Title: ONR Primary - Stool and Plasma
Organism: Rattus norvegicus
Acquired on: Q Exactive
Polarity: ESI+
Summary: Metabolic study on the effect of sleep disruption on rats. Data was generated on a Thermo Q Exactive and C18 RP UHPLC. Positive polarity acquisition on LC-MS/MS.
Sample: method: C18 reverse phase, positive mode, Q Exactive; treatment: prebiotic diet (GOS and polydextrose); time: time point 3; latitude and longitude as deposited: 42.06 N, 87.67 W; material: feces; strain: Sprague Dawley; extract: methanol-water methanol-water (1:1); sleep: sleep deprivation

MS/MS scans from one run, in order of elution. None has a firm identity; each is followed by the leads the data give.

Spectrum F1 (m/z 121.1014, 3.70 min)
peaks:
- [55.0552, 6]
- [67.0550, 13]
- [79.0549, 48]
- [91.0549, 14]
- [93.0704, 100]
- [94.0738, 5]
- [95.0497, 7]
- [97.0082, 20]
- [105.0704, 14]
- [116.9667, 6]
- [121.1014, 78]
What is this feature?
Ion C9H13+, likely [M+H-H2O]+ of C9H14O; structure open. This scan alone may not settle the call.
Annotated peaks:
- 55.0552 C4H7+
- 67.0550 C5H7+
- 79.0549 C6H7+
- 91.0549 C7H7+
- 93.0704 C7H9+
- 105.0704 C8H9+
- 121.1014 C9H13+ precursor
Possible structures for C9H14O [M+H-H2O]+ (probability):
- cyclonona-2,6-dien-1-ol, OC1C=CCCC=CCC1, p=5%
- nona-3,5,7-trien-2-ol, CC=CC=CC=CC(C)O, p=3%
- other, p=92%

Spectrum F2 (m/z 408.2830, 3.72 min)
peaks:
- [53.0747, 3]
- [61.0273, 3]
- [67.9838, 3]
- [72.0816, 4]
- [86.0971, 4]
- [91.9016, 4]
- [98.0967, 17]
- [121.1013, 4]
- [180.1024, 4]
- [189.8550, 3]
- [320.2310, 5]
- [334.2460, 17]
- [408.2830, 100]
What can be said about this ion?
Fragments with one fitting formula: 121.1013 C9H13+, 98.0967 C6H12N+, 86.0971 C5H12N+. Formula: undetermined. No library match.

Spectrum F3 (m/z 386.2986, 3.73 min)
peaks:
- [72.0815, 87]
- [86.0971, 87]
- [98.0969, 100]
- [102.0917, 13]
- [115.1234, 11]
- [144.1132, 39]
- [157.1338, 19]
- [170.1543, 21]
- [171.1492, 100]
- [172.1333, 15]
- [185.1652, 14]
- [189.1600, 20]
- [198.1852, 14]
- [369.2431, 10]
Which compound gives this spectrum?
Fragments with one fitting formula: 172.1333 C9H18NO2+, 170.1543 C10H20NO+, 157.1338 C8H17N2O+, 144.1132 C6H14N3O+, 115.1234 C6H15N2+, 102.0917 C5H12NO+, 98.0969 C6H12N+, 86.0971 C5H12N+, 72.0815 C4H10N+. Formula: undetermined. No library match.

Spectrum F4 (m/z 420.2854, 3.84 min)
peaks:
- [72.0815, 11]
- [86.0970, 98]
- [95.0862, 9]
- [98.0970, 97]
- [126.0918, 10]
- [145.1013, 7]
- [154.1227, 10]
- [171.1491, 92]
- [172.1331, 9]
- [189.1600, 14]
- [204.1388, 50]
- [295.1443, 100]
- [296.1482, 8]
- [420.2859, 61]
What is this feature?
Candidate ion formulas, none certain: C23H38N3O4+ (77% of fragment height). If right, neutral C23H37N3O4, [M+H]+. Under C23H38N3O4+: fragments: 204.1388 C13H18NO+, 189.1600 C9H21N2O2+, 172.1331 C9H18NO2+, 171.1491 C9H19N2O+, 154.1227 C9H16NO+, 145.1013 C11H13+, 126.0918 C7H12NO+, 98.0970 C6H12N+, 95.0862 C7H11+, 86.0970 C5H12N+, 72.0815 C4H10N+. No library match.

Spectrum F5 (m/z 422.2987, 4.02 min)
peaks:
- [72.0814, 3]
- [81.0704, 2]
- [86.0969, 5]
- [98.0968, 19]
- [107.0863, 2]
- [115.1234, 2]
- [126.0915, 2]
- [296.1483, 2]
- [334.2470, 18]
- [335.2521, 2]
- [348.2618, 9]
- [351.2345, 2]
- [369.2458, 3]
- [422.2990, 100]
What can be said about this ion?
Fragments with one fitting formula: 126.0915 C7H12NO+, 115.1234 C6H15N2+, 107.0863 C8H11+, 98.0968 C6H12N+, 86.0969 C5H12N+, 81.0704 C6H9+, 72.0814 C4H10N+. Formula: undetermined. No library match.

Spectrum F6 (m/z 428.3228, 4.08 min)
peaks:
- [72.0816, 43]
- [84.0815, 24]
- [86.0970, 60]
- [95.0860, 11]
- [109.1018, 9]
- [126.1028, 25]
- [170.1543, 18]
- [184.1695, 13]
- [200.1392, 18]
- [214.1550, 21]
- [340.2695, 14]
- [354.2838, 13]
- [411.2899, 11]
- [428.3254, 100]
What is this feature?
Fragments with one fitting formula: 170.1543 C10H20NO+, 126.1028 C6H12N3+, 109.1018 C8H13+, 95.0860 C7H11+, 86.0970 C5H12N+, 84.0815 C5H10N+. Formula: undetermined. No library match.

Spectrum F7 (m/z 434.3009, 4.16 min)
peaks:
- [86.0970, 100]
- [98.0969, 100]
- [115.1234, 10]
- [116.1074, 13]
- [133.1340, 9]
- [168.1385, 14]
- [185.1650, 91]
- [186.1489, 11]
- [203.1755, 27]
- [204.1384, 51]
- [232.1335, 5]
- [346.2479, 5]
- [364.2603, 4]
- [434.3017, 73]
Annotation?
Tentative composition C24H40N3O4+.
Annotated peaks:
- 86.0970 C5H12N+
- 98.0969 C6H12N+
- 115.1234 C6H15N2+
- 116.1074 C6H14NO+
- 133.1340 C6H17N2O+
- 168.1385 C10H18NO+
- 185.1650 C10H21N2O+
- 186.1489 C10H20NO2+
- 203.1755 C10H23N2O2+
- 204.1384 C13H18NO+
- 232.1335 C14H18NO2+
- 364.2603 C20H34N3O3+
- 434.3017 C24H40N3O4+ precursor

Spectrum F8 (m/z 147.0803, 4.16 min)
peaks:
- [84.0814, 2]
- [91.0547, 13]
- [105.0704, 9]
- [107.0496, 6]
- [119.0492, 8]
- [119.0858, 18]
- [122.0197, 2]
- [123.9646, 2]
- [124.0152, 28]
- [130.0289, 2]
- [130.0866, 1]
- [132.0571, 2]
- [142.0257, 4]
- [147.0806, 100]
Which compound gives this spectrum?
The ion is C10H11O+.
Annotated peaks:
- 91.0547 C7H7+
- 105.0704 C8H9+
- 107.0496 C7H7O+
- 119.0492 C8H7O+
- 119.0858 C9H11+
- 147.0806 C10H11O+ precursor

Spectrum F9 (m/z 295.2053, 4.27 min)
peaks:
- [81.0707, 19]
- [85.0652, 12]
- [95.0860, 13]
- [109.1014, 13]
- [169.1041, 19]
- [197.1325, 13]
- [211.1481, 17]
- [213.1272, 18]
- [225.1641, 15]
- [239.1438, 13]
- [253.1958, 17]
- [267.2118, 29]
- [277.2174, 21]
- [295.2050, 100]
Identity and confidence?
Tentative composition C21H27O+.
Annotated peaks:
- 81.0707 C6H9+
- 85.0652 C5H9O+
- 95.0860 C7H11+
- 109.1014 C8H13+
- 197.1325 C15H17+
- 211.1481 C16H19+
- 213.1272 C15H17O+
- 225.1641 C17H21+
- 239.1438 C17H19O+
- 253.1958 C19H25+
- 267.2118 C20H27+
- 295.2050 C21H27O+ precursor

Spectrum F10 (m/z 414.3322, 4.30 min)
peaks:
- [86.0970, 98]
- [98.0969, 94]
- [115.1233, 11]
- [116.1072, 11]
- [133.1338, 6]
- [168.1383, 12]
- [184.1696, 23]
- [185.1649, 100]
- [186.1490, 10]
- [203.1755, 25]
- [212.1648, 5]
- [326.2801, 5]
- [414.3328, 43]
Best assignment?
Ion C22H44N3O4+, likely [M+H]+ of C22H43N3O4; structure open. Likely class: Carboxylic acids and derivatives.
Annotated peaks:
- 86.0970 C5H12N+
- 98.0969 C6H12N+
- 115.1233 C6H15N2+
- 116.1072 C6H14NO+
- 133.1338 C6H17N2O+
- 168.1383 C10H18NO+
- 184.1696 C11H22NO+
- 185.1649 C10H21N2O+
- 186.1490 C10H20NO2+
- 203.1755 C10H23N2O2+
- 212.1648 C12H22NO2+
- 326.2801 C18H36N3O2+
- 414.3328 C22H44N3O4+ precursor

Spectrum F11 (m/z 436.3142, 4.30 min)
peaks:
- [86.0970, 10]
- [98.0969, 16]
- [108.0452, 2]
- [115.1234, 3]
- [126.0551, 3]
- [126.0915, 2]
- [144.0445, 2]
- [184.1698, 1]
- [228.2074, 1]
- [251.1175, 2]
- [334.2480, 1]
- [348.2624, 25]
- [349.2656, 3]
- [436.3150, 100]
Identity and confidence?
Ion C22H43N3NaO4+, likely [M+Na]+ of C22H43N3O4; structure open. Likely class: Carboxylic acids and derivatives. Another ion of the same compound would help confirm this.
Annotated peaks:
- 86.0970 C5H12N+
- 98.0969 C6H12N+
- 108.0452 C6H6NO+
- 115.1234 C6H15N2+
- 126.0551 C6H8NO2+
- 126.0915 C7H12NO+
- 144.0445 C9H6NO+
- 184.1698 C11H22NO+
- 228.2074 C12H26N3O+
- 334.2480 C17H33N3NaO2+
- 348.2624 C18H35N3NaO2+
- 436.3150 C22H43N3NaO4+ precursor

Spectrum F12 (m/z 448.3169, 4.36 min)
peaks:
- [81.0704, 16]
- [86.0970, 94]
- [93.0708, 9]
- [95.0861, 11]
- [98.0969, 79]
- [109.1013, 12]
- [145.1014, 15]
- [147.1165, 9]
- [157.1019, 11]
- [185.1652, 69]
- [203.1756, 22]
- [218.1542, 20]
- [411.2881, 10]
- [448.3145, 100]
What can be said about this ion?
Candidate ion formulas, none certain: C25H42N3O4+ (89% of fragment height). If right, neutral C25H41N3O4, [M+H]+. Under C25H42N3O4+: fragment formulas: 218.1542 C14H20NO+, 203.1756 C10H23N2O2+, 185.1652 C10H21N2O+, 157.1019 C12H13+, 147.1165 C11H15+, 145.1014 C11H13+, 109.1013 C8H13+, 98.0969 C6H12N+, 95.0861 C7H11+, 93.0708 C7H9+, 86.0970 C5H12N+, 81.0704 C6H9+. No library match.

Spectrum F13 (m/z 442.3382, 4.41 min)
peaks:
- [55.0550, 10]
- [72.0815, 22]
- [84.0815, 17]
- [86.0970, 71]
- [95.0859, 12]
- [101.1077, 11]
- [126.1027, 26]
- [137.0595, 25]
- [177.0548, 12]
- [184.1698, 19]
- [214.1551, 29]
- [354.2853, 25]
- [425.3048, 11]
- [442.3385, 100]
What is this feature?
Fragments with one fitting formula: 126.1027 C6H12N3+, 101.1077 C5H13N2+, 95.0859 C7H11+, 86.0970 C5H12N+, 84.0815 C5H10N+, 72.0815 C4H10N+. Candidate ion formulas, none certain: C22H44N5O4+ (82% of fragment height). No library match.

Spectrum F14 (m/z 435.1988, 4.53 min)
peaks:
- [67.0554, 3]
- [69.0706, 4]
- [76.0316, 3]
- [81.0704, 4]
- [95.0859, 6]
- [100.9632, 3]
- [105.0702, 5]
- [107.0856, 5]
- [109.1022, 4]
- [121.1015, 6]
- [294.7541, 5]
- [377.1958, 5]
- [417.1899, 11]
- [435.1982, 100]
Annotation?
Tentative composition C21H32NaO8+.
Annotated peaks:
- 67.0554 C5H7+
- 69.0706 C5H9+
- 76.0316 C6H4+•
- 81.0704 C6H9+
- 95.0859 C7H11+
- 105.0702 C8H9+
- 107.0856 C8H11+
- 109.1022 C8H13+
- 121.1015 C9H13+
- 377.1958 C21H29O6+
- 417.1899 C21H30NaO7+
- 435.1982 C21H32NaO8+ precursor

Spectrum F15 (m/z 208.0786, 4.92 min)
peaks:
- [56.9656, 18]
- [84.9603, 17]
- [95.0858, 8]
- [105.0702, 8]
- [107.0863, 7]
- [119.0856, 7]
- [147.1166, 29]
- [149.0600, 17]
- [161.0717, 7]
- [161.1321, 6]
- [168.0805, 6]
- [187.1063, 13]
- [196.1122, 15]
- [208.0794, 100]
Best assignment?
Fragments with one fitting formula: 119.0856 C9H11+, 107.0863 C8H11+, 105.0702 C8H9+, 95.0858 C7H11+. Formula: undetermined. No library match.
